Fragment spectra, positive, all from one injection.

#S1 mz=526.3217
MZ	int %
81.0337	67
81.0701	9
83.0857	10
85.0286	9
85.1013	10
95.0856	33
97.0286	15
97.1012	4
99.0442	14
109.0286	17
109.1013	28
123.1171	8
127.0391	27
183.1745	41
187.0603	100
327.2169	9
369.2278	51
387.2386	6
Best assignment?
Best ion formula, uncertain: C24H48NO11+. RT 9.6 min.
Peak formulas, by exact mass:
81.0337 = C5H5O+
81.0701 = C6H9+
83.0857 = C6H11+
85.0286 = C4H5O2+
85.1013 = C6H13+
95.0856 = C7H11+
97.0286 = C5H5O2+
97.1012 = C7H13+
99.0442 = C5H7O2+
109.0286 = C6H5O2+
109.1013 = C8H13+
123.1171 = C9H15+
127.0391 = C6H7O3+
183.1745 = C12H23O+
187.0603 = C8H11O5+

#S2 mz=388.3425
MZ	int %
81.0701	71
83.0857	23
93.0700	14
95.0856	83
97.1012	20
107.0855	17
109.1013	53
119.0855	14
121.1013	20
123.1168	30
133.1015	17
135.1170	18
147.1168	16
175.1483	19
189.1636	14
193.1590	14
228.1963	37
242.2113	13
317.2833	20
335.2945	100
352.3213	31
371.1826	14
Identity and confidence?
Ion C22H46NO4+, likely [M+H]+ of C22H45NO4; structure open. RT 9.7 min.
Peak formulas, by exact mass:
81.0701 = C6H9+
83.0857 = C6H11+
93.0700 = C7H9+
95.0856 = C7H11+
97.1012 = C7H13+
107.0855 = C8H11+
109.1013 = C8H13+
119.0855 = C9H11+
121.1013 = C9H13+
123.1168 = C9H15+
133.1015 = C10H13+
135.1170 = C10H15+
147.1168 = C11H15+
175.1483 = C13H19+
189.1636 = C14H21+
193.1590 = C13H21O+
228.1963 = C13H26NO2+
242.2113 = C14H28NO2+
335.2945 = C22H39O2+ (2 H2O + NH3 lost)
352.3213 = C22H42NO2+ (2 H2O lost)

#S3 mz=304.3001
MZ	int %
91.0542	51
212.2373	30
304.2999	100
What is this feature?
[M]+ of C21H38N: Benzododecinium, CCCCCCCCCCCC[N+](C)(C)Cc1ccccc1, or an isomer much like it. Class: Benzene and substituted derivatives. RT 9.7 min.
Peak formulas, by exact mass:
91.0542 = C7H7+
212.2373 = C14H30N+ (C7H8 lost)
304.2999 = C21H38N+ (precursor)
Possible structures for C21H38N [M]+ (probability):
Benzododecinium, CCCCCCCCCCCC[N+](C)(C)Cc1ccccc1, p=0.97
none of these, p=0.03

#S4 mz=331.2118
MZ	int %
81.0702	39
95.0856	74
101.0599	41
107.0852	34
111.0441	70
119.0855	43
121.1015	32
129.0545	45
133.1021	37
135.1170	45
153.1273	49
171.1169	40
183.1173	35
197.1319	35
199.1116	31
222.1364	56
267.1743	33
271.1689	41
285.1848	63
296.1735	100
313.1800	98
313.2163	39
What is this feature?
The ion is C17H31O6+. Another ion of the same compound would help confirm this. RT 9.7 min.
Peak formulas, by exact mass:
81.0702 = C6H9+
95.0856 = C7H11+
101.0599 = C5H9O2+
107.0852 = C8H11+
111.0441 = C6H7O2+
119.0855 = C9H11+
121.1015 = C9H13+
129.0545 = C6H9O3+
133.1021 = C10H13+
135.1170 = C10H15+
153.1273 = C10H17O+
171.1169 = C13H15+
183.1173 = C14H15+
197.1319 = C15H17+
199.1116 = C14H15O+

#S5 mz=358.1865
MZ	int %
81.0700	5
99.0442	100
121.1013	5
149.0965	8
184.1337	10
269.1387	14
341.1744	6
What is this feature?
Ion C17H28NO7+, likely [M+NH4]+ of C17H24O7; structure open. RT 9.7 min.
Peak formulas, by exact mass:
81.0700 = C6H9+
99.0442 = C5H7O2+
121.1013 = C9H13+
149.0965 = C10H13O+
184.1337 = C10H18NO2+
269.1387 = C14H21O5+ (C3H7NO2 lost)

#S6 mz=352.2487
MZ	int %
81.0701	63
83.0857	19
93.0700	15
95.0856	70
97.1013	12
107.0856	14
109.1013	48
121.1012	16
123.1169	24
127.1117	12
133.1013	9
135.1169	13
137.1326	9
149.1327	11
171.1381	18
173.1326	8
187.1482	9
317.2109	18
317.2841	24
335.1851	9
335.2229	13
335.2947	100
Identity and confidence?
Ion C20H34NO4+, likely [M+NH4]+ of C20H30O4; structure open. RT 9.7 min.
Peak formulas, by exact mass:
81.0701 = C6H9+
83.0857 = C6H11+
93.0700 = C7H9+
95.0856 = C7H11+
97.1013 = C7H13+
107.0856 = C8H11+
109.1013 = C8H13+
121.1012 = C9H13+
123.1169 = C9H15+
127.1117 = C8H15O+
133.1013 = C10H13+
135.1169 = C10H15+
137.1326 = C10H17+
149.1327 = C11H17+
171.1381 = C10H19O2+
173.1326 = C13H17+
187.1482 = C14H19+
317.2109 = C20H29O3+ (H2O + NH3 lost)
335.2229 = C20H31O4+ (NH3 lost)

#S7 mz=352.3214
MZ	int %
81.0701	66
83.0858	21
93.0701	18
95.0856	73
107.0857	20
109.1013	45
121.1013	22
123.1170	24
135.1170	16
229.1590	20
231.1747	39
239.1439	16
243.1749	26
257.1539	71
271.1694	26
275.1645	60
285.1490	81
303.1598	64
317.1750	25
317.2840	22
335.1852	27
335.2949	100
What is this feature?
Best ion formula, uncertain: C22H42NO2+. RT 9.7 min.
Peak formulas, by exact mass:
81.0701 = C6H9+
83.0858 = C6H11+
93.0701 = C7H9+
95.0856 = C7H11+
107.0857 = C8H11+
109.1013 = C8H13+
121.1013 = C9H13+
123.1170 = C9H15+
135.1170 = C10H15+
317.2840 = C22H37O+ (H2O + NH3 lost)
335.2949 = C22H39O2+ (NH3 lost)

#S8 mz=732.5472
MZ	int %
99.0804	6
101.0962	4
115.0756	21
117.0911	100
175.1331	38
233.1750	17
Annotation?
Likely PPG (12), CC(O)COC(C)COC(C)COC(C)COC(C)COC(C)COC(C)COC(C)COC(C)COC(C)COC(C)COC(C)CO (C36H74O13, [M+NH4]+). Class: Organooxygen compounds. RT 9.8 min.
Peak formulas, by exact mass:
99.0804 = C6H11O+
101.0962 = C6H13O+
115.0756 = C6H11O2+
117.0911 = C6H13O2+
175.1331 = C9H19O3+
233.1750 = C12H25O4+
Possible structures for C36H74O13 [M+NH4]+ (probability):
PPG (12), CC(O)COC(C)COC(C)COC(C)COC(C)COC(C)COC(C)COC(C)COC(C)COC(C)COC(C)COC(C)CO, p=0.89
none of these, p=0.11

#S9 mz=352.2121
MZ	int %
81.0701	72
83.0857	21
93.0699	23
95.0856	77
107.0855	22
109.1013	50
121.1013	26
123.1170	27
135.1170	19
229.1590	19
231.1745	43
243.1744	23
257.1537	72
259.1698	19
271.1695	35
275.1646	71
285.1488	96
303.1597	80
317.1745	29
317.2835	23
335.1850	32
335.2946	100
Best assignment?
Ion C19H30NO5+, likely [M+NH4]+ of C19H26O5; structure open. RT 9.8 min.
Peak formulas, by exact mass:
81.0701 = C6H9+
83.0857 = C6H11+
93.0699 = C7H9+
95.0856 = C7H11+
107.0855 = C8H11+
109.1013 = C8H13+
121.1013 = C9H13+
123.1170 = C9H15+
135.1170 = C10H15+
229.1590 = C16H21O+
231.1745 = C16H23O+
243.1744 = C17H23O+
257.1537 = C17H21O2+ (C2H9NO3 lost)
259.1698 = C17H23O2+ (C2H7NO3 lost)
271.1695 = C18H23O2+ (CH7NO3 lost)
275.1646 = C17H23O3+ (C2H7NO2 lost)
285.1488 = C18H21O3+ (CH9NO2 lost)
303.1597 = C18H23O4+ (CH7NO lost)
317.1745 = C19H25O4+ (H2O + NH3 lost)
335.1850 = C19H27O5+ (NH3 lost)

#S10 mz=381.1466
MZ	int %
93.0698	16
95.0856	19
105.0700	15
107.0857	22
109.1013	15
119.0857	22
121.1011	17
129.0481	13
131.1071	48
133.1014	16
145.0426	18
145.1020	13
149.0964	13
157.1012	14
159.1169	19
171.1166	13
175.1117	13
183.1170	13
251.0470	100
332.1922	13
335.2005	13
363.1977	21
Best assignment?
By mass alone: 171.1166 C13H15+, 159.1169 C12H15+, 157.1012 C12H13+, 149.0964 C10H13O+, 133.1014 C10H13+, 131.1071 C7H15O2+, 121.1011 C9H13+, 119.0857 C9H11+, 109.1013 C8H13+, 107.0857 C8H11+, 105.0700 C8H9+, 95.0856 C7H11+, 93.0698 C7H9+. Formula: undetermined. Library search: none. RT 9.8 min.

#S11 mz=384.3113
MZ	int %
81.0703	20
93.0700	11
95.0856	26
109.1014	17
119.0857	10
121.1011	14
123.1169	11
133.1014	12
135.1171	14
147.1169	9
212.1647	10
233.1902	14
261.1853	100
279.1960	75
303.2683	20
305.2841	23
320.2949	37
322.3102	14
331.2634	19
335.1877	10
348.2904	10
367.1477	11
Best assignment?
Best ion formula, uncertain: C22H42NO4+. RT 9.8 min.
Peak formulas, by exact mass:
81.0703 = C6H9+
93.0700 = C7H9+
95.0856 = C7H11+
109.1014 = C8H13+
119.0857 = C9H11+
121.1011 = C9H13+
123.1169 = C9H15+
133.1014 = C10H13+
135.1171 = C10H15+
147.1169 = C11H15+
212.1647 = C12H22NO2+
303.2683 = C21H35O+ (CH7NO3 lost)
305.2841 = C21H37O+ (CH5NO3 lost)
320.2949 = C21H38NO+ (CH2O2 + H2O lost)
322.3102 = C21H40NO+ (CH2O3 lost)
331.2634 = C22H35O2+ (2 H2O + NH3 lost)
348.2904 = C22H38NO2+ (2 H2O lost)
Possible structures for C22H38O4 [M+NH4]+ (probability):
CC(O)C1(O)CCC2C3CCC4(C)CC(O)CCC4(C)C3C(O)CC21C, p=0.19
none of these, p=0.81

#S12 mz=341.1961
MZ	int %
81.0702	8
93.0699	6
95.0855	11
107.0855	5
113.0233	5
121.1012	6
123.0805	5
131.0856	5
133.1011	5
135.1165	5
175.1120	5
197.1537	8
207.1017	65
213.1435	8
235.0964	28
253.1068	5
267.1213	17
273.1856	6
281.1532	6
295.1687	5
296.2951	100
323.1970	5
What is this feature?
The ion is C18H29O6+. This scan alone may not settle the call. RT 9.9 min.

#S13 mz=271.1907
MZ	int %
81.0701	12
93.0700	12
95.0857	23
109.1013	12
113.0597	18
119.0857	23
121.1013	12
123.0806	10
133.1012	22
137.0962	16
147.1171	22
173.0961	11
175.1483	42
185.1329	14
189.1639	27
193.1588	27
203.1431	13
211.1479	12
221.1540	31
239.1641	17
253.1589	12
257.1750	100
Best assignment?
A weak lead: FA 14:2;O2 methyl ester, C15H26O4, [M+H]+. RT 9.9 min.
Peak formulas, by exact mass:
81.0701 = C6H9+
93.0700 = C7H9+
95.0857 = C7H11+
109.1013 = C8H13+
113.0597 = C6H9O2+
119.0857 = C9H11+
121.1013 = C9H13+
123.0806 = C8H11O+
133.1012 = C10H13+
137.0962 = C9H13O+
147.1171 = C11H15+
173.0961 = C12H13O+ (C3H14O3 lost)
175.1483 = C13H19+ (C2H8O4 lost)
185.1329 = C14H17+ (CH10O4 lost)
189.1639 = C14H21+ (CH6O4 lost)
193.1588 = C13H21O+ (C2H6O3 lost)
203.1431 = C14H19O+ (CH8O3 lost)
221.1540 = C14H21O2+ (CH6O2 lost)
239.1641 = C14H23O3+ (CH4O lost)
257.1750 = C14H25O4+ (CH2 lost)

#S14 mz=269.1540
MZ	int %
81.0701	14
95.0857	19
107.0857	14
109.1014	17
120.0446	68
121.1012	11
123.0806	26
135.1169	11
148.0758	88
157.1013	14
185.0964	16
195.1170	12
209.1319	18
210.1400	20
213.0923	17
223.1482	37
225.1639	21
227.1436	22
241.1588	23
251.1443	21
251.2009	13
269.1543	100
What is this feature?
Best ion formula, uncertain: C18H21O2+. RT 9.9 min.
Peak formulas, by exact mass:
81.0701 = C6H9+
95.0857 = C7H11+
107.0857 = C8H11+
109.1014 = C8H13+
121.1012 = C9H13+
123.0806 = C8H11O+
135.1169 = C10H15+
157.1013 = C12H13+
185.0964 = C13H13O+ (C5H8O lost)
195.1170 = C15H15+ (C3H6O2 lost)
209.1319 = C16H17+ (C2H4O2 lost)
210.1400 = C16H18+•
223.1482 = C17H19+ (CH2O2 lost)
225.1639 = C17H21+ (CO2 lost)
227.1436 = C16H19O+ (C2H2O lost)
241.1588 = C17H21O+ (CO lost)
251.1443 = C18H19O+ (H2O lost)
269.1543 = C18H21O2+ (precursor)

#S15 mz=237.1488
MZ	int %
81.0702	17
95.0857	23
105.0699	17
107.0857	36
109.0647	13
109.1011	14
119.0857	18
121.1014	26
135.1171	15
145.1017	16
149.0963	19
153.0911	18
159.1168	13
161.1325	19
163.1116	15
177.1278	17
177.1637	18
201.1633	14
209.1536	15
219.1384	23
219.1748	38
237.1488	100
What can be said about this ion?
Ion C14H21O3+, likely [M+H]+ of C14H20O3; structure open. RT 9.9 min.
Peak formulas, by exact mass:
81.0702 = C6H9+
95.0857 = C7H11+
105.0699 = C8H9+
107.0857 = C8H11+
109.0647 = C7H9O+
109.1011 = C8H13+
119.0857 = C9H11+
121.1014 = C9H13+
135.1171 = C10H15+
145.1017 = C11H13+ (C3H8O3 lost)
149.0963 = C10H13O+ (C4H8O2 lost)
153.0911 = C9H13O2+ (C5H8O lost)
159.1168 = C12H15+ (C2H6O3 lost)
161.1325 = C12H17+ (C2H4O3 lost)
163.1116 = C11H15O+ (C3H6O2 lost)
177.1278 = C12H17O+ (C2H4O2 lost)
209.1536 = C13H21O2+ (CO lost)
219.1384 = C14H19O2+ (H2O lost)
237.1488 = C14H21O3+ (precursor)

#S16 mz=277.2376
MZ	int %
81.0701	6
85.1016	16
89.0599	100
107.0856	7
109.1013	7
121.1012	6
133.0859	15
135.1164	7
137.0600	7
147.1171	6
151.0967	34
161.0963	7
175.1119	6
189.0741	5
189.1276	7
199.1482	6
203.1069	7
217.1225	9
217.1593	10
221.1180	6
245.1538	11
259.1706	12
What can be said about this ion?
Ion C15H33O4+, likely [M+H]+ of C15H32O4; structure open. This scan alone may not settle the call. RT 9.9 min.
Peak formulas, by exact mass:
81.0701 = C6H9+
85.1016 = C6H13+
107.0856 = C8H11+
109.1013 = C8H13+
121.1012 = C9H13+
135.1164 = C10H15+
147.1171 = C11H15+
151.0967 = C6H15O4+
Possible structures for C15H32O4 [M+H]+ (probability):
2-[2-(2-nonoxyethoxy)ethoxy]ethanol, CCCCCCCCCOCCOCCOCCO, p=0.40
none of these, p=0.60

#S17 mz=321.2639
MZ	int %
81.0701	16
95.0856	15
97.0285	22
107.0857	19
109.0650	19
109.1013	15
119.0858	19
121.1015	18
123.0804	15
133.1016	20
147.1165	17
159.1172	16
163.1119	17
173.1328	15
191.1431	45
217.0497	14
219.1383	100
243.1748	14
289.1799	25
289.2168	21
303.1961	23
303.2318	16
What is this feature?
Ion C17H37O5+, likely [M+H]+ of C17H36O5; structure open. Class: Organooxygen compounds. This scan alone may not settle the call. RT 9.9 min.
Peak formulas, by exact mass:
81.0701 = C6H9+
95.0856 = C7H11+
97.0285 = C5H5O2+
107.0857 = C8H11+
109.0650 = C7H9O+
109.1013 = C8H13+
119.0858 = C9H11+
121.1015 = C9H13+
123.0804 = C8H11O+
133.1016 = C10H13+
147.1165 = C11H15+
159.1172 = C12H15+
163.1119 = C11H15O+
173.1328 = C13H17+
Possible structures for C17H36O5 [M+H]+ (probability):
2-[2-[2-(2-nonoxyethoxy)ethoxy]ethoxy]ethanol, CCCCCCCCCOCCOCCOCCOCCO, p=0.44
2-[2-[2-[2-(7-methyloctoxy)ethoxy]ethoxy]ethoxy]ethanol, CC(C)CCCCCCOCCOCCOCCOCCO, p=0.04
2-[2-[2-[2-(2-methyloctoxy)ethoxy]ethoxy]ethoxy]ethanol, CCCCCCC(C)COCCOCCOCCOCCO, p=0.03
2-[2-[2-[2-(3-methyloctoxy)ethoxy]ethoxy]ethoxy]ethanol, CCCCCC(C)CCOCCOCCOCCOCCO, p=0.03
2-[2-[2-[2-(6-methyloctoxy)ethoxy]ethoxy]ethoxy]ethanol, CCC(C)CCCCCOCCOCCOCCOCCO, p=0.03
none of these, p=0.43

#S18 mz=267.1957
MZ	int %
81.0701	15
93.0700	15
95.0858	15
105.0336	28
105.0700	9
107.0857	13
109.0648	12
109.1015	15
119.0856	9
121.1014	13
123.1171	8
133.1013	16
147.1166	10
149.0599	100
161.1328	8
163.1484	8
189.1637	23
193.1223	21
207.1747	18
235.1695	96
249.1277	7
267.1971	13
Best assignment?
Ion C16H27O3+, likely [M+H]+ of C16H26O3; structure open. RT 9.9 min.
Peak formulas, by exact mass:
81.0701 = C6H9+
93.0700 = C7H9+
95.0858 = C7H11+
105.0336 = C7H5O+
105.0700 = C8H9+
107.0857 = C8H11+
109.0648 = C7H9O+
109.1015 = C8H13+
119.0856 = C9H11+
121.1014 = C9H13+
123.1171 = C9H15+
133.1013 = C10H13+
147.1166 = C11H15+
161.1328 = C12H17+
163.1484 = C12H19+
189.1637 = C14H21+ (C2H6O3 lost)
193.1223 = C12H17O2+ (C4H10O lost)
207.1747 = C14H23O+ (C2H4O2 lost)
235.1695 = C15H23O2+ (CH4O lost)
267.1971 = C16H27O3+ (precursor)

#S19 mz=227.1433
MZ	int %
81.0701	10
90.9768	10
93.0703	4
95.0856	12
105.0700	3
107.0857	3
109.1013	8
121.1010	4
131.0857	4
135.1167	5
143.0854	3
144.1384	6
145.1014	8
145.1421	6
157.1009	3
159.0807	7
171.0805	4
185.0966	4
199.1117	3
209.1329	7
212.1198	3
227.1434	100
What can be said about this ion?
Best ion formula, uncertain: C16H19O+. RT 9.9 min.
Peak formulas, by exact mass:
81.0701 = C6H9+
93.0703 = C7H9+
95.0856 = C7H11+
105.0700 = C8H9+
107.0857 = C8H11+
109.1013 = C8H13+
121.1010 = C9H13+
131.0857 = C10H11+ (C6H8O lost)
135.1167 = C10H15+ (C6H4O lost)
143.0854 = C11H11+ (C5H8O lost)
145.1014 = C11H13+ (C5H6O lost)
157.1009 = C12H13+ (C4H6O lost)
159.0807 = C11H11O+ (C5H8 lost)
171.0805 = C12H11O+ (C4H8 lost)
185.0966 = C13H13O+ (C3H6 lost)
199.1117 = C14H15O+ (C2H4 lost)
209.1329 = C16H17+ (H2O lost)
212.1198 = C15H16O+•
227.1434 = C16H19O+ (precursor)
Possible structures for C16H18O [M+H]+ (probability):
3,6-dimethyl-8-phenylbicyclo[4.2.0]oct-2-en-7-one, CC1=CC2C(c3ccccc3)C(=O)C2(C)CC1, p=0.13
5,5-dimethyl-8-methylidene-2H-1-benzoxecine, C=C1C=CC(C)(C)C=CCOc2ccccc21, p=0.05
none of these, p=0.82

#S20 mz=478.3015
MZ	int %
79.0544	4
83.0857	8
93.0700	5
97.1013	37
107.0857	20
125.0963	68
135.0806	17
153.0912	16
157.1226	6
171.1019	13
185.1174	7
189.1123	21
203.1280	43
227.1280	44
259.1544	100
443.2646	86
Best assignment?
Best ion formula, uncertain: C23H44NO9+. RT 10.0 min.
Peak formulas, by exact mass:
79.0544 = C6H7+
83.0857 = C6H11+
93.0700 = C7H9+
97.1013 = C7H13+
107.0857 = C8H11+
125.0963 = C8H13O+
135.0806 = C9H11O+
153.0912 = C9H13O2+
157.1226 = C9H17O2+
171.1019 = C9H15O3+
185.1174 = C10H17O3+
189.1123 = C9H17O4+
203.1280 = C10H19O4+
227.1280 = C12H19O4+
259.1544 = C13H23O5+
443.2646 = C23H39O8+ (H2O + NH3 lost)

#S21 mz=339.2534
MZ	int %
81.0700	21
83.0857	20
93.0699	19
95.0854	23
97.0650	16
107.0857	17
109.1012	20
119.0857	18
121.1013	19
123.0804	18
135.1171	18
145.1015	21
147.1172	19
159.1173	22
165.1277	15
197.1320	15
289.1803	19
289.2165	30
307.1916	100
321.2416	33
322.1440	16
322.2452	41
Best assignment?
The ion is C20H35O4+. RT 10.0 min.
Peak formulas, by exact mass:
81.0700 = C6H9+
83.0857 = C6H11+
93.0699 = C7H9+
95.0854 = C7H11+
97.0650 = C6H9O+
107.0857 = C8H11+
109.1012 = C8H13+
119.0857 = C9H11+
121.1013 = C9H13+
123.0804 = C8H11O+
135.1171 = C10H15+
145.1015 = C11H13+
147.1172 = C11H15+
159.1173 = C12H15+
165.1277 = C11H17O+
289.2165 = C19H29O2+ (CH6O2 lost)

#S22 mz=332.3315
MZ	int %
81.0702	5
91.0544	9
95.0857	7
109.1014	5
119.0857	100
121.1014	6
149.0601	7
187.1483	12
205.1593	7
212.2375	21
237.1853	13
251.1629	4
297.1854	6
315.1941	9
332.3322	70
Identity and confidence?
Best ion formula, uncertain: C23H42N+. This scan alone may not settle the call. RT 10.0 min.
Peak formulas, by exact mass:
81.0702 = C6H9+
91.0544 = C7H7+
95.0857 = C7H11+
109.1014 = C8H13+
119.0857 = C9H11+
121.1014 = C9H13+
212.2375 = C14H30N+
332.3322 = C23H42N+ (precursor)

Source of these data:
Source given for the study: Ocean Environmental Samples
Acquired on: Q Exactive
Study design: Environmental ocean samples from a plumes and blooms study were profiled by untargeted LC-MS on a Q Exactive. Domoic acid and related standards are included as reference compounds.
Method: Q Exactive LC-MS
Project: 220420 PlumesBlooms EnvMetabOrbi
Accession: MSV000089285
